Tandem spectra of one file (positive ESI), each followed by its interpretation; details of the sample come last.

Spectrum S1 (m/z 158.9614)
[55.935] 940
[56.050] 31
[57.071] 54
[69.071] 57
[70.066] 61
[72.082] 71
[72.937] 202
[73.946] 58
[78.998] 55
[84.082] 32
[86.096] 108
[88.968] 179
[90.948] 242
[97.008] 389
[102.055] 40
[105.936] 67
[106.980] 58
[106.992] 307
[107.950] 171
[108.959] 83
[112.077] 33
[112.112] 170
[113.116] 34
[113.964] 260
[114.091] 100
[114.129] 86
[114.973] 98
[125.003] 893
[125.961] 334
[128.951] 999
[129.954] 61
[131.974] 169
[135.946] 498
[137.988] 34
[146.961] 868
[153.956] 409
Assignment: Reads as inorganic or metal-containing ion. It comes off at 2.6 min.

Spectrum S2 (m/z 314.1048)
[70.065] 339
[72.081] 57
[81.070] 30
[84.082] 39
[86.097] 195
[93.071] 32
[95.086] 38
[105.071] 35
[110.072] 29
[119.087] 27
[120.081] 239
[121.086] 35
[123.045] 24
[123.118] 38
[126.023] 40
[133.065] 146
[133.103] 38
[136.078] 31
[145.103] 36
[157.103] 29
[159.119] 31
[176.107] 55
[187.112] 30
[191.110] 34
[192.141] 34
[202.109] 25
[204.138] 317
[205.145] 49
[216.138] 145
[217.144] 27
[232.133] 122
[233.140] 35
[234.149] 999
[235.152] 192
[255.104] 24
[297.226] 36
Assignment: Tentative composition C12H21NNaO5S+. This spectrum alone may not be enough to confirm it. It comes off at 2.6 min.

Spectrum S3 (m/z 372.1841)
[70.065] 215 C4H8N+
[72.081] 88 C4H10N+
[81.071] 41 C6H9+
[84.045] 39
[84.081] 48 C5H10N+
[86.096] 358 C5H12N+
[93.071] 41 C7H9+
[107.086] 53 C8H11+
[110.073] 48
[119.087] 41
[120.082] 48
[121.065] 64 C8H9O+
[121.103] 54
[126.022] 156 C2H8NO3S+
[132.102] 52 C6H14NO2+
[133.103] 47
[135.082] 47
[135.119] 42
[145.103] 76
[148.076] 161 C9H10NO+
[163.112] 206 C11H15O+
[166.086] 999 C9H12NO2+
[167.090] 342
[187.148] 74 C14H19+
[191.110] 44 C9H19O2S+
[201.167] 70 C12H25S+
[211.151] 39
[219.174] 81 C15H23O+
[229.158] 112 C16H21O+
[247.132] 45 C15H19O3+
[247.169] 341 C16H23O2+
[248.176] 38
[291.170] 70
[292.173] 56 C17H26NOS+
[354.173] 60 C18H28NO4S+
[372.185] 160 precursor
Assignment: Likely formula C18H29NO5S ([M+H]+, ion C18H30NO5S+). It comes off at 2.6 min.

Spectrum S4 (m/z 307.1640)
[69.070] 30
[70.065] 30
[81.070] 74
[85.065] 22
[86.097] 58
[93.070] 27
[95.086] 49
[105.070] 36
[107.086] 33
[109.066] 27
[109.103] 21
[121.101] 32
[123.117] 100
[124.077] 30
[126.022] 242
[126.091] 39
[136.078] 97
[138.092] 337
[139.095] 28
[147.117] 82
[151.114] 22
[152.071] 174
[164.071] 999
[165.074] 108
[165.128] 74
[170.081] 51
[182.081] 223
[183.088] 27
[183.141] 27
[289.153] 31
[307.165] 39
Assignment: Ranked ion formulas (unconfirmed): C16H23N2O4+ (score 0.83, explains 90%). Top candidate: [M+H]+ of C16H22N2O4. Under C16H23N2O4+: assigned ions: 182.081 C9H12NO3+, 170.081 C8H12NO3+, 165.128 C11H17O+, 164.071 C9H10NO2+, 152.071 C8H10NO2+, 147.117 C11H15+, 138.092 C8H12NO+, 123.117 C9H15+, 95.086 C7H11+, 86.097 C5H12N+, 81.070 C6H9+. It comes off at 2.6 min.

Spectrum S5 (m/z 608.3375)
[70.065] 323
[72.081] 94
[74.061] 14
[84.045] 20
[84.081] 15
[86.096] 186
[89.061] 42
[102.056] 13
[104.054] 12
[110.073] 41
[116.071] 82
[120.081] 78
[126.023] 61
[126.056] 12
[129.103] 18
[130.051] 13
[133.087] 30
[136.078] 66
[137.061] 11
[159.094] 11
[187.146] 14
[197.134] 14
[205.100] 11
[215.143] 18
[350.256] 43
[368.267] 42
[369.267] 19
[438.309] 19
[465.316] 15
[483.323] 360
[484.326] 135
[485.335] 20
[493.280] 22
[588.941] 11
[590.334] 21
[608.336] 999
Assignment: Small ions: 120.081 C8H10N+, 116.071 C5H10NO2+, 89.061 C4H9O2+, 86.096 C5H12N+, 84.045 C4H6NO+, 72.081 C4H10N+, 70.065 C4H8N+. Possible markers: 120.081 (phenylalanine immonium), 86.096 (leucine or isoleucine immonium), 70.065 (proline immonium). It comes off at 2.6 min.

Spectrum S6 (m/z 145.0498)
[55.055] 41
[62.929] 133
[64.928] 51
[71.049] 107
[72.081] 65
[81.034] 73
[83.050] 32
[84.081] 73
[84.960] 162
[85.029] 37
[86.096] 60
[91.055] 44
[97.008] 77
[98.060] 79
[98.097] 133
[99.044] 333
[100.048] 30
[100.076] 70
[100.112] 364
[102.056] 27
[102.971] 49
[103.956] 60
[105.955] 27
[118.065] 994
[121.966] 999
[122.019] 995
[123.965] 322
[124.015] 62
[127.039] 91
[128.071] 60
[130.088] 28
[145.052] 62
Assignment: Composition C6H9O4+; not identified further. Much of the strong signal is not assigned to this ion. It comes off at 2.6 min.

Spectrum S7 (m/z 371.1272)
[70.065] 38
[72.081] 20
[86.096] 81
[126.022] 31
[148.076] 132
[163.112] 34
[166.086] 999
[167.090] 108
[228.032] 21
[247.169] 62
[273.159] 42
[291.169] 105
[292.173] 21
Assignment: Neutral losses: SO3 to 291.169. Small ions: 86.096 C5H12N+. Ranked ion formulas (unconfirmed): C16H23N2O6S+ (score 0.16, explains 81%). It comes off at 2.6 min.

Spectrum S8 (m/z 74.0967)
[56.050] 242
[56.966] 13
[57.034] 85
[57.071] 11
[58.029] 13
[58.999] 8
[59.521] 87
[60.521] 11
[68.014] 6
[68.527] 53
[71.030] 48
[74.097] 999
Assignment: Tentative composition C4H12N+. It comes off at 2.6 min.

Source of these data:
Organism: Mus musculus
MS platform: Q-Exactive
Preparation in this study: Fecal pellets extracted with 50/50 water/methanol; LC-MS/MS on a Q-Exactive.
Sample metadata: genotype: LDLR knockout; extract: 50/50 water/methanol; latitude and longitude as deposited: 32.84 N, 117.26 W; time: collection 7; medium: high-fat diet; dose: 4 weeks; setting: On counter; material: feces; cage: 12; treatment: room air control
Dataset: Mouse Fecal Metabolites
Repository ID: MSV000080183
